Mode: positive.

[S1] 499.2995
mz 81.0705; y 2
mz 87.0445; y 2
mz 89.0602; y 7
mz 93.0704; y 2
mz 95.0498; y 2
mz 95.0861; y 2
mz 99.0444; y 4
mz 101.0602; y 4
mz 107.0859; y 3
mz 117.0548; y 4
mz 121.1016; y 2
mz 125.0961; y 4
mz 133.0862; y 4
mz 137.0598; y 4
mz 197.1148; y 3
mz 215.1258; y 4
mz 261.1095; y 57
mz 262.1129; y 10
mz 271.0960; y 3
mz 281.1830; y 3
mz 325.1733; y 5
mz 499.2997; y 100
Low-mass fragments fit 133.0862 C6H13O3+, 117.0548 C5H9O3+, 101.0602 C5H9O2+, 99.0444 C5H7O2+, 89.0602 C4H9O2+. Formula: undetermined. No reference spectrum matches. Eluted at 3.8 min.

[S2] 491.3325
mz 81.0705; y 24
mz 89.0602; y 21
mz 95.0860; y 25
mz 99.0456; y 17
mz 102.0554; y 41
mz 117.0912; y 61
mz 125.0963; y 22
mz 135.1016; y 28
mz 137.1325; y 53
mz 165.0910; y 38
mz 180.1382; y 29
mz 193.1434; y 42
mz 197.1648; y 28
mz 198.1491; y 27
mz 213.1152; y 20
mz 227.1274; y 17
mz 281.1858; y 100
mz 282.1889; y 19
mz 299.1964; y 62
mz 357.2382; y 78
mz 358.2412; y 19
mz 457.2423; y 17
Low-mass fragments fit 137.1325 C10H17+, 135.1016 C6H15O3+, 117.0912 C6H13O2+, 102.0554 C4H8NO2+, 95.0860 C7H11+. Formula: undetermined. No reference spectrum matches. Eluted at 3.9 min.

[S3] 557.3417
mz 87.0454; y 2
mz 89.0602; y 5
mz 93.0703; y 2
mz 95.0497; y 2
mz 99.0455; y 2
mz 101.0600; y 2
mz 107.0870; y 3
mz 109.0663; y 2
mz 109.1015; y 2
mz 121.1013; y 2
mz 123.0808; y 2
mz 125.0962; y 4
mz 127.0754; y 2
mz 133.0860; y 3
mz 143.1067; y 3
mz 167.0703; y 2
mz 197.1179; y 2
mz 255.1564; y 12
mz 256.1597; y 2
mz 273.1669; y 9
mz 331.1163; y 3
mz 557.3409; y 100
Low-mass fragments fit 109.1015 C8H13+, 101.0600 C5H9O2+, 95.0497 C6H7O+, 93.0703 C7H9+, 89.0602 C4H9O2+. Possible markers: 89.0602 (polyethylene glycol unit). Formula: undetermined. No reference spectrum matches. Eluted at 3.9 min.

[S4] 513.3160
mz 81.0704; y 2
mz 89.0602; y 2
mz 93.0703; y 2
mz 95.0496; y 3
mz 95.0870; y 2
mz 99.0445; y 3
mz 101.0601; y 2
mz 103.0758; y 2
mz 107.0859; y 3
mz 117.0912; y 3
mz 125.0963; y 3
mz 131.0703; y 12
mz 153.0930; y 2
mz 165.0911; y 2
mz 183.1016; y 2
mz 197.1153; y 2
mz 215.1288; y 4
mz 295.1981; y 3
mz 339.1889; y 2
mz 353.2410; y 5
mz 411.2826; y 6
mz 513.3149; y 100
Low-mass fragments fit 117.0912 C6H13O2+, 107.0859 C8H11+, 99.0445 C5H7O2+, 95.0496 C6H7O+, 93.0703 C7H9+. Formula candidates: C26H45N2O8+, score 0.27. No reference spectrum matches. Eluted at 4.0 min.

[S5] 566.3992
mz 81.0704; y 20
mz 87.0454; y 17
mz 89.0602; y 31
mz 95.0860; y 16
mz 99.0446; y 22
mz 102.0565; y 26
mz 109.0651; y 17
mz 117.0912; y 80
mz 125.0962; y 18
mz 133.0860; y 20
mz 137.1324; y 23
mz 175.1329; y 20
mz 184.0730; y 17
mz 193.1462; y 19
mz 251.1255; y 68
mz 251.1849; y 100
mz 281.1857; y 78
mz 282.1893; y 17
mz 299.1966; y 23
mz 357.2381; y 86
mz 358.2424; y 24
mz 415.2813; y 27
Low-mass fragments fit 137.1324 C10H17+, 117.0912 C6H13O2+, 99.0446 C5H7O2+, 89.0602 C4H9O2+, 81.0704 C6H9+. Possible markers: 89.0602 (polyethylene glycol unit). Formula: undetermined. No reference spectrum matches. Eluted at 4.2 min.

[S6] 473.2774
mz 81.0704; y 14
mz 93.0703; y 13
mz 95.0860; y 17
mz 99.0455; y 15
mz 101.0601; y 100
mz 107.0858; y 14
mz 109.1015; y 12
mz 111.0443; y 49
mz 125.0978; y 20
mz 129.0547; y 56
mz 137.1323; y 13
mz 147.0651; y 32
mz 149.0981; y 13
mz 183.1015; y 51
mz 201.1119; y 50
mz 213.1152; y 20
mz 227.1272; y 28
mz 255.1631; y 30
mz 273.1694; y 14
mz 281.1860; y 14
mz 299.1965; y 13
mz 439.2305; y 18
Fragments: 129.0547 C6H9O3+, 101.0601 C5H9O2+. Best ion formula, uncertain: C24H41O9+. Confidence 0.67. Eluted at 4.2 min.

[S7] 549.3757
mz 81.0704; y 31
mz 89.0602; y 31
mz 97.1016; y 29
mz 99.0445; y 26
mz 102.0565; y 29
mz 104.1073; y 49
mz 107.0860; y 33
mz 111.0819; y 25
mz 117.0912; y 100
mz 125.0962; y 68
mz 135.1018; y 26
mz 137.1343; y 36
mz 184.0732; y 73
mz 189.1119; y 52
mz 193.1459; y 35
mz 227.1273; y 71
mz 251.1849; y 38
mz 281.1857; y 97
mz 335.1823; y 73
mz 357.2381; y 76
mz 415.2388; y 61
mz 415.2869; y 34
Low-mass fragments fit 117.0912 C6H13O2+, 107.0860 C8H11+, 104.1073 C5H14NO+, 89.0602 C4H9O2+, 81.0704 C6H9+. Possible markers: 104.1073 (choline), 89.0602 (polyethylene glycol unit). Formula candidates: C27H53N2O9+, score 0.09. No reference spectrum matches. Eluted at 4.2 min.

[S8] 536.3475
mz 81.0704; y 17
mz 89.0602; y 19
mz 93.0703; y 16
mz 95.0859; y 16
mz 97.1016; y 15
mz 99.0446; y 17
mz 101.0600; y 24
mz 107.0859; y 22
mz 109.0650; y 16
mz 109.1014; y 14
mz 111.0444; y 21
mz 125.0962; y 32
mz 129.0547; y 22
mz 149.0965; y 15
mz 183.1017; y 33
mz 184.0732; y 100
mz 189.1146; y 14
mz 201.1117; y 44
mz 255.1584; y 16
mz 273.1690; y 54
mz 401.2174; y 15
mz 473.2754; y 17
Low-mass fragments fit 111.0444 C6H7O2+, 107.0859 C8H11+, 101.0600 C5H9O2+, 89.0602 C4H9O2+, 81.0704 C6H9+. Possible markers: 89.0602 (polyethylene glycol unit). Formula: undetermined. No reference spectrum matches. Eluted at 4.2 min.

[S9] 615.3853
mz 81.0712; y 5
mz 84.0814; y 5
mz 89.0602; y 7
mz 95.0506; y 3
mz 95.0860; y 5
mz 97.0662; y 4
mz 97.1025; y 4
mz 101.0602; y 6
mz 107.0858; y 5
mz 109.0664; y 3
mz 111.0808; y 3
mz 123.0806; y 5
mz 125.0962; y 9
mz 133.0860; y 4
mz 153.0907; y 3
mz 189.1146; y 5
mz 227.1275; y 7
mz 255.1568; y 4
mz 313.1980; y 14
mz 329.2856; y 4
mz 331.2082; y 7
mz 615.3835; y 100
Low-mass fragments fit 107.0858 C8H11+, 101.0602 C5H9O2+, 95.0860 C7H11+, 89.0602 C4H9O2+, 84.0814 C5H10N+. Possible markers: 89.0602 (polyethylene glycol unit), 84.0814 (lysine or pipecolate immonium). Formula: undetermined. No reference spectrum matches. Eluted at 4.3 min.

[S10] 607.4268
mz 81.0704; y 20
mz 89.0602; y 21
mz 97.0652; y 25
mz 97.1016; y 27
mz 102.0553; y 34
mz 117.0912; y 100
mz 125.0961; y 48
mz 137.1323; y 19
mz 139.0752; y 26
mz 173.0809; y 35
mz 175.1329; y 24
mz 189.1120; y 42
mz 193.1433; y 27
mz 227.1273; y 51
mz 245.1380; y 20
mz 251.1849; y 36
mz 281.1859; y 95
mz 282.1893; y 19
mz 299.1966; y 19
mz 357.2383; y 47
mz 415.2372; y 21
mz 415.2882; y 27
Low-mass fragments fit 117.0912 C6H13O2+, 102.0553 C4H8NO2+, 97.1016 C7H13+, 97.0652 C6H9O+, 89.0602 C4H9O2+. Possible markers: 89.0602 (polyethylene glycol unit). Formula: undetermined. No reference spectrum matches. Eluted at 4.4 min.

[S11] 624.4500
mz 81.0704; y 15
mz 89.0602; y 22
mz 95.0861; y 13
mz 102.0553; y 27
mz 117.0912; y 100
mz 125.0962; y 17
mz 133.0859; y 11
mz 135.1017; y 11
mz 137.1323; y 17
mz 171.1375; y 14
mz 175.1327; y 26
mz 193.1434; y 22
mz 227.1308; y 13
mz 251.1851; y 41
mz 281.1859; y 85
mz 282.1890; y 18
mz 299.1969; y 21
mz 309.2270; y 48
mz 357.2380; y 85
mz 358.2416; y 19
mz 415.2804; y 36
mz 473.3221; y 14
Low-mass fragments fit 137.1323 C10H17+, 117.0912 C6H13O2+, 102.0553 C4H8NO2+, 89.0602 C4H9O2+, 81.0704 C6H9+. Possible markers: 89.0602 (polyethylene glycol unit). Formula: undetermined. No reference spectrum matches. Eluted at 4.4 min.

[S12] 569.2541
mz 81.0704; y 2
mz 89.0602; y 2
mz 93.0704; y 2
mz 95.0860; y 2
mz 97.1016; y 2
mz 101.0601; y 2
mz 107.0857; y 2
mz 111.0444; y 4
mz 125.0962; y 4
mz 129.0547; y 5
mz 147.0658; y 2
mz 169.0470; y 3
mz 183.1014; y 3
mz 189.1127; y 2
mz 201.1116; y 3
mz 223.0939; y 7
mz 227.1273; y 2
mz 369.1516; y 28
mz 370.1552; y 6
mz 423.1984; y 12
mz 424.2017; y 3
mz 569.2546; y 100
Losses from the precursor: C6H10O4 to 423.1984. Low-mass fragments fit 111.0444 C6H7O2+, 107.0857 C8H11+, 101.0601 C5H9O2+, 95.0860 C7H11+, 89.0602 C4H9O2+. Formula: undetermined. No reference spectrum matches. Eluted at 4.5 min.

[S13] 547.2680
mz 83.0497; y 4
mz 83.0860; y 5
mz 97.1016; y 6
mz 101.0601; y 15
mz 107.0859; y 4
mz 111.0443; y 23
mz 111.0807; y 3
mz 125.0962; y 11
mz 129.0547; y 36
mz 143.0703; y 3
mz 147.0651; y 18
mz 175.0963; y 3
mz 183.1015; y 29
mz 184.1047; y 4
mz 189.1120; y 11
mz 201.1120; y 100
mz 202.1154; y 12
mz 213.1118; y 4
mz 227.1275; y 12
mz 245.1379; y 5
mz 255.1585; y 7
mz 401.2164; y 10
Low-mass fragments fit 111.0443 C6H7O2+, 101.0601 C5H9O2+, 97.1016 C7H13+. Formula: undetermined. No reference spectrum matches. Eluted at 4.5 min.

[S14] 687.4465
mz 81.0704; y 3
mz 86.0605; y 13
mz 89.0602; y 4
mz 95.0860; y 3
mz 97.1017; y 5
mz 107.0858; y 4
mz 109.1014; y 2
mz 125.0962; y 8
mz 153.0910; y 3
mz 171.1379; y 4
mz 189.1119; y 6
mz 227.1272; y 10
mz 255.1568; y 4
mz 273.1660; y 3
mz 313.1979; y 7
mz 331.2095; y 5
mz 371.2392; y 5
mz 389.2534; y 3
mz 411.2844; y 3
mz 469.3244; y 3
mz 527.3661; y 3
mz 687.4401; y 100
Low-mass fragments fit 107.0858 C8H11+, 97.1017 C7H13+, 95.0860 C7H11+, 89.0602 C4H9O2+, 86.0605 C4H8NO+. Possible markers: 89.0602 (polyethylene glycol unit). Formula: undetermined. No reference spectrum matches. Eluted at 4.6 min.

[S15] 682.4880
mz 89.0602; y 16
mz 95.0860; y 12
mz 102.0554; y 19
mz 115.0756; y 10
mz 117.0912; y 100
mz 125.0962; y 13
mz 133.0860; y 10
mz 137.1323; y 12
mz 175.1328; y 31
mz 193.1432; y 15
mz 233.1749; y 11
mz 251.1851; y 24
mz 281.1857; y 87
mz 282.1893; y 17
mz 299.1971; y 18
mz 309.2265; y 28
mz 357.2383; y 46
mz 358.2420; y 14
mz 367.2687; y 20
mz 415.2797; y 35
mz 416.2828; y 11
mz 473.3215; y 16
Low-mass fragments fit 137.1323 C10H17+, 117.0912 C6H13O2+, 102.0554 C4H8NO2+, 95.0860 C7H11+, 89.0602 C4H9O2+. Possible markers: 89.0602 (polyethylene glycol unit). Formula: undetermined. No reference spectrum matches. Eluted at 4.6 min.

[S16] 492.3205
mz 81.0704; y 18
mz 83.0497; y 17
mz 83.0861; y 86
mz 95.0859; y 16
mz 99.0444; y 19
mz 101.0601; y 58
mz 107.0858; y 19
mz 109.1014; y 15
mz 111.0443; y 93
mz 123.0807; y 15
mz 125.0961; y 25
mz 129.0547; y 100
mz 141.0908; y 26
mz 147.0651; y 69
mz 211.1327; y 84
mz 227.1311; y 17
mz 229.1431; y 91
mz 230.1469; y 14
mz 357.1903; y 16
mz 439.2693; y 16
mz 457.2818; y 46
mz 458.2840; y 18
Low-mass fragments fit 111.0443 C6H7O2+, 107.0858 C8H11+, 101.0601 C5H9O2+, 99.0444 C5H7O2+, 83.0861 C6H11+. Formula: undetermined. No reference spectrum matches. Eluted at 4.7 min.

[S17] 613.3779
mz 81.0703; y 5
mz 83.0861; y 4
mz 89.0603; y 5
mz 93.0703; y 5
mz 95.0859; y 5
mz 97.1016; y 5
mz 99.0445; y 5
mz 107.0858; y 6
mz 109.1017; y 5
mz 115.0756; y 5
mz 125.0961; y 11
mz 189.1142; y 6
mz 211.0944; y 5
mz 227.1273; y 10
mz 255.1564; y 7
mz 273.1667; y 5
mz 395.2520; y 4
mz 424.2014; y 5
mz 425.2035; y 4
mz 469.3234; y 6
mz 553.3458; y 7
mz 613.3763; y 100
Low-mass fragments fit 115.0756 C6H11O2+, 107.0858 C8H11+, 97.1016 C7H13+, 89.0603 C4H9O2+, 81.0703 C6H9+. Possible markers: 89.0603 (polyethylene glycol unit). Formula: undetermined. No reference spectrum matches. Eluted at 4.7 min.

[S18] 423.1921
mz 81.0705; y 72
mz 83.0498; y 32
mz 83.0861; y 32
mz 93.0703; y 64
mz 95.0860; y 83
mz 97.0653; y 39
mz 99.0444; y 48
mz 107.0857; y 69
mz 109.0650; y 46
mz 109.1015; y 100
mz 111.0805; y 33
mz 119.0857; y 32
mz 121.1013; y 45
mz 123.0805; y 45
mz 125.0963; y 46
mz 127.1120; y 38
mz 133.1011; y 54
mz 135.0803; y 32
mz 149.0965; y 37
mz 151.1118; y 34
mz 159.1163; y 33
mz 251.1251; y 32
Low-mass fragments fit 109.1015 C8H13+, 107.0857 C8H11+, 95.0860 C7H11+, 93.0703 C7H9+, 81.0705 C6H9+. Formula candidates: C24H27N2O5+, score 0.21. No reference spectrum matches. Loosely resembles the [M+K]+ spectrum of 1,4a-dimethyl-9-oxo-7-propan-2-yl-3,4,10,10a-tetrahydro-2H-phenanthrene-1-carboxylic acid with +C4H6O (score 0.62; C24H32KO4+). Eluted at 4.8 min.

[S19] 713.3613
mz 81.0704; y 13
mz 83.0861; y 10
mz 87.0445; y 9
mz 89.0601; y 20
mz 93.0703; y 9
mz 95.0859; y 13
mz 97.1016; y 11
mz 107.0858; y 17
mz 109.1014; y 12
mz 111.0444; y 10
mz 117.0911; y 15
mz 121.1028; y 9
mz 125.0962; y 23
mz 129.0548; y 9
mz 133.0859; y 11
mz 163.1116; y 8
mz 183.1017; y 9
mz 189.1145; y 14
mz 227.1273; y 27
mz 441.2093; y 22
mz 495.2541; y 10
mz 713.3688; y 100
Low-mass fragments fit 109.1014 C8H13+, 107.0858 C8H11+, 95.0859 C7H11+, 89.0601 C4H9O2+, 81.0704 C6H9+. Possible markers: 89.0601 (polyethylene glycol unit). Formula: undetermined. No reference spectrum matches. Eluted at 5.0 min.

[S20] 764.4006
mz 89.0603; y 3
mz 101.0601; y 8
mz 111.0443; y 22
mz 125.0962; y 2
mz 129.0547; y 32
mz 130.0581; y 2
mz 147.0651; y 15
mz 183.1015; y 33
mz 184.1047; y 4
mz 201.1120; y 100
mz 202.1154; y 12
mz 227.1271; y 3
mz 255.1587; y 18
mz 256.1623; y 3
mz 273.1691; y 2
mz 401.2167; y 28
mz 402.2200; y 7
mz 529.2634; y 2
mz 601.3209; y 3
Low-mass fragments fit 111.0443 C6H7O2+, 101.0601 C5H9O2+. Formula: undetermined. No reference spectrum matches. Eluted at 5.0 min.

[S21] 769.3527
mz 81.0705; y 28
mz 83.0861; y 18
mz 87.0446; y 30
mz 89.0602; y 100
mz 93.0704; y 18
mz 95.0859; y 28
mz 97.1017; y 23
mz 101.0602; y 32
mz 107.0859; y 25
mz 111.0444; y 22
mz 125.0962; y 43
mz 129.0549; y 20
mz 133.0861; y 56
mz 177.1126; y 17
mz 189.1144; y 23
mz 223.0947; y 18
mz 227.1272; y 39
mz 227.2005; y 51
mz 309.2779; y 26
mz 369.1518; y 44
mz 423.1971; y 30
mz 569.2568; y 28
Low-mass fragments fit 101.0602 C5H9O2+, 95.0859 C7H11+, 89.0602 C4H9O2+, 87.0446 C4H7O2+, 81.0705 C6H9+. Possible markers: 89.0602 (polyethylene glycol unit). Formula: undetermined. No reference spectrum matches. Eluted at 5.1 min.

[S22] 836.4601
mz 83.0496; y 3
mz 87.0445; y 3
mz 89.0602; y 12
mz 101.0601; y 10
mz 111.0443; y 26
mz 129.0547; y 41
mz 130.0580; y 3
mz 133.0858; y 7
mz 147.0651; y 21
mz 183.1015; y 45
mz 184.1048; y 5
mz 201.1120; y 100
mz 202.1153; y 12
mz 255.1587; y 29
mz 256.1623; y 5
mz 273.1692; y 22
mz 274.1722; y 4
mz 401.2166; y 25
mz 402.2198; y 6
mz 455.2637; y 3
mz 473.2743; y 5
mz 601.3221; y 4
Main product ions: 255.1587 C14H23O4+, 201.1120 C10H17O4+, 183.1015 C10H15O3+, 129.0547 C6H9O3+. C40H70NO17+; most likely C40H66O17 as [M+NH4]+. No structure assigned. Confidence 0.78. Eluted at 5.1 min.
Structure candidates for C40H66O17 [M+NH4]+, most likely first: O=C(O)CCCCC(=O)OCCCCOC(=O)CCCCC(=O)OCCCCOC(=O)CCCCC(=O)OCCCCOC(=O)CCCCC(=O)OCCCCO (in silico): 0.20; none of these: 0.80

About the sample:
Listed for the study as a whole: Homo sapiens, environmental samples
MS platform: Orbitrap (Q-Exactive)
Study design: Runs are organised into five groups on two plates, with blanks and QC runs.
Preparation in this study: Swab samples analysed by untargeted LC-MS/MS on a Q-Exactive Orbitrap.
Material: swab
Accession: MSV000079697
